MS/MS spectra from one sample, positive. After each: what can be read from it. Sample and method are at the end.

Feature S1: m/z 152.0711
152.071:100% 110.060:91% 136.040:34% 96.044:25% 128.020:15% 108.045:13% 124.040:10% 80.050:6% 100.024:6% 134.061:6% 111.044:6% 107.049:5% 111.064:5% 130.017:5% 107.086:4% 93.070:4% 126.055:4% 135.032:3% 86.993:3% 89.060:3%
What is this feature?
Ion C8H10NO2+, likely [M+H]+ of C8H9NO2; structure open. Observed at 113 s.
Chance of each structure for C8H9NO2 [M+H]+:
  Acetaminophen, CC(=O)Nc1ccc(O)cc1 (26%)
  1-(5-amino-2-hydroxyphenyl)ethanone, CC(=O)c1cc(N)ccc1O (4%)
  other (70%)
Peak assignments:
  80.050 C5H6N+
  93.070 C7H9+
  96.044 C5H6NO+
  107.049 C7H7O+
  108.045 C6H6NO+
  110.060 C6H8NO+
  111.044 C6H7O2+
  124.040 C6H6NO2+
  134.061 C8H8NO+
  136.040 C7H6NO2+
  152.071 precursor

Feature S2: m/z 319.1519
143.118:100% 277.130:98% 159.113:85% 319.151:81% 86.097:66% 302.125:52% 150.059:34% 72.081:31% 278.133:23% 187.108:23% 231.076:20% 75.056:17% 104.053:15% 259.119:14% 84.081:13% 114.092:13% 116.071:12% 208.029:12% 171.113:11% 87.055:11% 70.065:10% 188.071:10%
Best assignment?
Tentative composition C14H19N6O3+. A better scan would help confirm this. Observed at 124 s.
Peak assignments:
  70.065 C4H8N+
  72.081 C4H10N+
  75.056 C2H7N2O+
  84.081 C5H10N+
  86.097 C5H12N+
  87.055 C3H7N2O+
  114.092 C6H12NO+
  116.071 C5H10NO2+
  143.118 C7H15N2O+
  159.113 C7H15N2O2+
  171.113 C8H15N2O2+
  187.108 C8H15N2O3+
  188.071 C11H10NO2+
  231.076 C12H11N2O3+
  259.119 C13H15N4O2+
  277.130 C13H17N4O3+
  302.125 C14H16N5O3+
  319.151 precursor

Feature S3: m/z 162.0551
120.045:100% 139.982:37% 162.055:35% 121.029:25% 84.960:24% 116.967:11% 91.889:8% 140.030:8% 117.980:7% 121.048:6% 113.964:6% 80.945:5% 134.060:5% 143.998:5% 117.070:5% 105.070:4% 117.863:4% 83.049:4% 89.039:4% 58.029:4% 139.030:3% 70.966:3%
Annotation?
Likely 4-Acetamidobenzoic acid, CC(=O)Nc1ccc(C(=O)O)cc1 (C9H9NO3, [M+H-H2O]+). Observed at 128 s.
Chance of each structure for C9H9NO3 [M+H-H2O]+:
  4-Acetamidobenzoic acid, CC(=O)Nc1ccc(C(=O)O)cc1 (75%)
  N-Acetylanthranilic acid, CC(=O)Nc1ccccc1C(=O)O (4%)
  other (21%)
Peak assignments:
  120.045 C7H6NO+
  121.029 C7H5O2+
  134.060 C8H8NO+
  162.055 precursor

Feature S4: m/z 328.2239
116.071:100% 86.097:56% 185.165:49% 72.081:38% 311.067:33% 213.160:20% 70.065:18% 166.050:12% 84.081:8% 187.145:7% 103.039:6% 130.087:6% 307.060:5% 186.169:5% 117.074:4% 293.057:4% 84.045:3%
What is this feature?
Tentatively Leu-Val-Pro, CC(C)CC(N)C(=O)NC(C(=O)N1CCCC1C(=O)O)C(C)C or a related isomer (C16H29N3O4, [M+H]+). Observed at 125 s.
Chance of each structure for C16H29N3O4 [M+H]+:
  Ile-Val-Pro, CCC(C)C(N)C(=O)NC(C(=O)N1CCCC1C(=O)O)C(C)C (10%)
  Val-Ile-Pro, CCC(C)C(NC(=O)C(N)C(C)C)C(=O)N1CCCC1C(=O)O (8%)
  Leu-Val-Pro, CC(C)CC(N)C(=O)NC(C(=O)N1CCCC1C(=O)O)C(C)C (6%)
  Val-Leu-Pro, CC(C)CC(NC(=O)C(N)C(C)C)C(=O)N1CCCC1C(=O)O (4%)
  other (72%)
Peak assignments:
  70.065 C4H8N+
  72.081 C4H10N+
  84.081 C5H10N+
  86.097 C5H12N+
  103.039 C4H7O3+
  116.071 C5H10NO2+
  130.087 C6H12NO2+
  166.050 C8H8NO3+
  185.165 C10H21N2O+
  187.145 C9H19N2O2+
  213.160 C11H21N2O2+

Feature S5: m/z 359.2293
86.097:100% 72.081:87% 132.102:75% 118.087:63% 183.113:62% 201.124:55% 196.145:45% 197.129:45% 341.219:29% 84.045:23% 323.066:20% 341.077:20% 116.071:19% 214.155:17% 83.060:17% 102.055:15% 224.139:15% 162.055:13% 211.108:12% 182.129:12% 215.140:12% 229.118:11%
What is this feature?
Tentatively Gln-Val-Leu, CC(C)CC(NC(=O)C(NC(=O)C(N)CCC(N)=O)C(C)C)C(=O)O or a related isomer (C16H30N4O5, [M+H]+). Observed at 123 s.
Chance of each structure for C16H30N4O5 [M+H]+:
  Gln-Val-Leu, CC(C)CC(NC(=O)C(NC(=O)C(N)CCC(N)=O)C(C)C)C(=O)O (33%)
  Gln-Val-Ile, CCC(C)C(NC(=O)C(NC(=O)C(N)CCC(N)=O)C(C)C)C(=O)O (12%)
  other (55%)
Peak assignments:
  72.081 C4H10N+
  83.060 C4H7N2+
  84.045 C4H6NO+
  86.097 C5H12N+
  102.055 C4H8NO2+
  116.071 C5H10NO2+
  118.087 C5H12NO2+
  132.102 C6H14NO2+
  162.055 C9H8NO2+
  182.129 C9H16N3O+
  183.113 C9H15N2O2+
  196.145 C10H18N3O+
  197.129 C10H17N2O2+
  201.124 C9H17N2O3+
  211.108 C10H15N2O3+
  214.155 C10H20N3O2+
  215.140 C10H19N2O3+
  224.139 C11H18N3O2+
  229.118 C10H17N2O4+
  341.219 C16H29N4O4+

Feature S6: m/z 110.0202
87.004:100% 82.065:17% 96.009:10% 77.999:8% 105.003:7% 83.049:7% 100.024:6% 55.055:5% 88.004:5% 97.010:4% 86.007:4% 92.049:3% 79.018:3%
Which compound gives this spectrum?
Reads as magnesium adduct ion (MgC2H4N3O+). Observed at 115 s.

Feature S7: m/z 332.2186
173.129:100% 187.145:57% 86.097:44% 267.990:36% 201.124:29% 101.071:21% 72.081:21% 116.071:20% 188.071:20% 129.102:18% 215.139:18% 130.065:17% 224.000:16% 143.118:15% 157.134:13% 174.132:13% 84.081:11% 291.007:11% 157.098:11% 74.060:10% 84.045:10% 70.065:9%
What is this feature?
Ion C15H30N3O5+, likely [M+H]+ of C15H29N3O5; structure open. Observed at 126 s.
Chance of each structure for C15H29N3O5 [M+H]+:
  Thr-Val-Ile, CCC(C)C(NC(=O)C(NC(=O)C(N)C(C)O)C(C)C)C(=O)O (30%)
  Thr-Val-Leu, CC(C)CC(NC(=O)C(NC(=O)C(N)C(C)O)C(C)C)C(=O)O (11%)
  other (59%)
Peak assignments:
  70.065 C4H8N+
  72.081 C4H10N+
  74.060 C3H8NO+
  84.045 C4H6NO+
  84.081 C5H10N+
  86.097 C5H12N+
  101.071 C4H9N2O+
  116.071 C5H10NO2+
  129.102 C6H13N2O+
  130.065 C9H8N+
  143.118 C7H15N2O+
  157.098 C7H13N2O2+
  157.134 C8H17N2O+
  173.129 C8H17N2O2+
  187.145 C9H19N2O2+
  201.124 C9H17N2O3+
  215.139 C10H19N2O3+

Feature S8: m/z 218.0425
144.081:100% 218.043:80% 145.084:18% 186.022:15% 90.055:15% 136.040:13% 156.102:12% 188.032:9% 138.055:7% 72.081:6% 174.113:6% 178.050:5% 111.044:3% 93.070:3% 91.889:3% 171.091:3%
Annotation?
Composition C9H9NNaO4+; not identified further. Another ion of the same compound would help confirm this. Some main peaks are unassigned, so the spectrum may be mixed. Observed at 114 s.

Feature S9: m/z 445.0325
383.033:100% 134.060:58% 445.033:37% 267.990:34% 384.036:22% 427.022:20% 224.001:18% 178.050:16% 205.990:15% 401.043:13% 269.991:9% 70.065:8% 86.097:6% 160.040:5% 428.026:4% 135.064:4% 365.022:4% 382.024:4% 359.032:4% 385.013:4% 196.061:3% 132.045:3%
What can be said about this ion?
Precursor loses H2O to 427.022, CO2 to 401.043. By mass alone: 86.097 C5H12N+, 70.065 C4H8N+. Observed at 113 s.

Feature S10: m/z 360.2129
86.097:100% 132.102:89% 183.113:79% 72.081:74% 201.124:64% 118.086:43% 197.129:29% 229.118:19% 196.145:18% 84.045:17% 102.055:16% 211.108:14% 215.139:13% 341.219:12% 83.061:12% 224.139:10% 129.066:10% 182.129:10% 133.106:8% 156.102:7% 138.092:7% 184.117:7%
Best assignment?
Tentatively Glu-Val-Leu, CC(C)CC(NC(=O)C(NC(=O)C(N)CCC(=O)O)C(C)C)C(=O)O or a related isomer (C16H29N3O6, [M+H]+). Class: Polypeptides. Observed at 122 s.
Chance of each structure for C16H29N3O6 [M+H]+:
  Glu-Val-Ile, CCC(C)C(NC(=O)C(NC(=O)C(N)CCC(=O)O)C(C)C)C(=O)O (30%)
  Glu-Val-Leu, CC(C)CC(NC(=O)C(NC(=O)C(N)CCC(=O)O)C(C)C)C(=O)O (10%)
  other (60%)
Peak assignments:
  72.081 C4H10N+
  83.061 C4H7N2+
  84.045 C4H6NO+
  86.097 C5H12N+
  102.055 C4H8NO2+
  118.086 C5H12NO2+
  129.066 C5H9N2O2+
  132.102 C6H14NO2+
  138.092 C8H12NO+
  156.102 C8H14NO2+
  182.129 C9H16N3O+
  183.113 C9H15N2O2+
  196.145 C10H18N3O+
  197.129 C10H17N2O2+
  201.124 C9H17N2O3+
  211.108 C10H15N2O3+
  215.139 C10H19N2O3+
  224.139 C11H18N3O2+
  229.118 C10H17N2O4+

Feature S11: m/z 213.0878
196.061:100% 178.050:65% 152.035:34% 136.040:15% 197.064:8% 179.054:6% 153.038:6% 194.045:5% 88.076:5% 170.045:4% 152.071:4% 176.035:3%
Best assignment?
Likely N-Acetyl Mesalazine, CC(=O)Nc1ccc(O)c(C(=O)O)c1 (C9H9NO4, [M+NH4]+). Observed at 115 s.
Chance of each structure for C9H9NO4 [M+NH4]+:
  N-Acetyl Mesalazine, CC(=O)Nc1ccc(O)c(C(=O)O)c1 (84%)
  5-acetyl-2-amino-4-hydroxybenzoic acid, CC(=O)c1cc(C(=O)O)c(N)cc1O (3%)
  other (13%)
Peak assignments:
  88.076 C4H10NO+
  136.040 C7H6NO2+
  152.035 C7H6NO3+ (*Nc1ccc(O)c(C(=O)O)c1)
  170.045 C7H8NO4+
  178.050 C9H8NO3+
  196.061 C9H10NO4+

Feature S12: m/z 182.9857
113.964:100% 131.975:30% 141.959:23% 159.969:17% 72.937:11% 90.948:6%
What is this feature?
Likely inorganic or metal-containing ion. Observed at 127 s.

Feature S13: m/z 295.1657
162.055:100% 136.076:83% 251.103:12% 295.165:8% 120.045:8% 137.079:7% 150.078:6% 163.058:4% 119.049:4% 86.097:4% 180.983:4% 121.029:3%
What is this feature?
Tentatively H-Tyr-Leu-OH, CC(C)CC(NC(=O)C(N)Cc1ccc(O)cc1)C(=O)O or a related isomer (C15H22N2O4, [M+H]+). Class: Carboxylic acids and derivatives. Observed at 122 s.
Peak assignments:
  120.045 C7H6NO+
  136.076 C8H10NO+
  162.055 C9H8NO2+
  251.103 C12H15N2O4+
  295.165 precursor

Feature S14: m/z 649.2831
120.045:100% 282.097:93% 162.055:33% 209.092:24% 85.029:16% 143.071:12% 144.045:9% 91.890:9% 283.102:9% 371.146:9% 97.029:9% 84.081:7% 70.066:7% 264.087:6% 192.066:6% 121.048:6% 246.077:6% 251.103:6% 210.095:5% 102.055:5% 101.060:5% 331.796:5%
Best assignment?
By mass alone: 143.071 C7H11O3+, 102.055 C4H8NO2+, 101.060 C5H9O2+, 97.029 C5H5O2+, 85.029 C4H5O2+, 84.081 C5H10N+, 70.066 C4H8N+. Ranked ion formulas (unconfirmed): C28H45N2O15+ 0.22. Observed at 128 s.

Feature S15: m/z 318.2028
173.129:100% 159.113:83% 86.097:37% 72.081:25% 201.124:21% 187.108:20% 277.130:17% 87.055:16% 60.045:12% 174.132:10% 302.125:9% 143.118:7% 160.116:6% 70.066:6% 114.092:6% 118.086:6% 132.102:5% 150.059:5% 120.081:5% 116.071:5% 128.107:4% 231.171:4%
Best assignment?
Tentatively Ser-Val-Leu, CC(C)CC(NC(=O)C(NC(=O)C(N)CO)C(C)C)C(=O)O or a related isomer (C14H27N3O5, [M+H]+). Class: Carboxylic acids and derivatives. Observed at 126 s.
Chance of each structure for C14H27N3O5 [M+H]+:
  Ser-Val-Ile, CCC(C)C(NC(=O)C(NC(=O)C(N)CO)C(C)C)C(=O)O (20%)
  Ser-Val-Leu, CC(C)CC(NC(=O)C(NC(=O)C(N)CO)C(C)C)C(=O)O (15%)
  Ser-Leu-Val, CC(C)CC(NC(=O)C(N)CO)C(=O)NC(C(=O)O)C(C)C (7%)
  other (58%)
Peak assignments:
  60.045 C2H6NO+
  70.066 C4H8N+
  72.081 C4H10N+
  86.097 C5H12N+
  87.055 C3H7N2O+
  114.092 C6H12NO+
  116.071 C5H10NO2+
  118.086 C5H12NO2+
  120.081 C8H10N+
  128.107 C7H14NO+
  132.102 C6H14NO2+
  143.118 C7H15N2O+
  159.113 C7H15N2O2+
  173.129 C8H17N2O2+
  187.108 C8H15N2O3+
  201.124 C9H17N2O3+
  231.171 C11H23N2O3+

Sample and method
Organism or sample type: Homo sapiens
Acquired on: Q Exactive
Study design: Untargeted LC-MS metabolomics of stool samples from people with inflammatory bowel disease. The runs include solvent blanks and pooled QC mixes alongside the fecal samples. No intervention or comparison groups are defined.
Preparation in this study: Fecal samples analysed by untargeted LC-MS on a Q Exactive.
Material: feces
Clinical group: inflammatory bowel disease
Title: IBD Stool Samples Metabolomics
